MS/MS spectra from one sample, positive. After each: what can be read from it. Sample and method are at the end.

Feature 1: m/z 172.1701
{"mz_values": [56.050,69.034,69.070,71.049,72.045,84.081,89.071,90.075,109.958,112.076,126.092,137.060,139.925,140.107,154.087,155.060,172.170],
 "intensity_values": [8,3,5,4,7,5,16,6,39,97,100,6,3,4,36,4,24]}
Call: Tentative composition C10H22NO+. Much of the strong signal is not assigned to this ion. Observed at 406 s.

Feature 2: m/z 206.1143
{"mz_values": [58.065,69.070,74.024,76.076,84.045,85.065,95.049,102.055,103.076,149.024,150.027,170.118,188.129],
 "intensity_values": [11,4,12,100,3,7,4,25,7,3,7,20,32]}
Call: Tentative composition C7H16N3O4+. Observed at 408 s.
Annotated peaks: m/z 58.065 C3H8N+; m/z 69.070 C5H9+; m/z 74.024 C2H4NO2+; m/z 76.076 C3H10NO+; m/z 85.065 C5H9O+; m/z 102.055 C4H8NO2+; m/z 103.076 C5H11O2+

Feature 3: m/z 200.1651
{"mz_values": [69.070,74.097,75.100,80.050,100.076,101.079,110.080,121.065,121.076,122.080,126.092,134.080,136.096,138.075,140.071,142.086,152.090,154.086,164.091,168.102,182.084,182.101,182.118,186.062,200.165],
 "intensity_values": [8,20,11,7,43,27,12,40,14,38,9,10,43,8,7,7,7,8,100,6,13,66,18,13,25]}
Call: Tentative composition C11H22NO2+. A better scan would help confirm this. Much of the strong signal is not assigned to this ion. Observed at 408 s.

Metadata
MS platform: Q Exactive
Preparation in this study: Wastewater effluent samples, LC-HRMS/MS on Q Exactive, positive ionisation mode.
Method: positive mode LC-MS/MS Q Exactive
Material: wastewater effluent
Dataset: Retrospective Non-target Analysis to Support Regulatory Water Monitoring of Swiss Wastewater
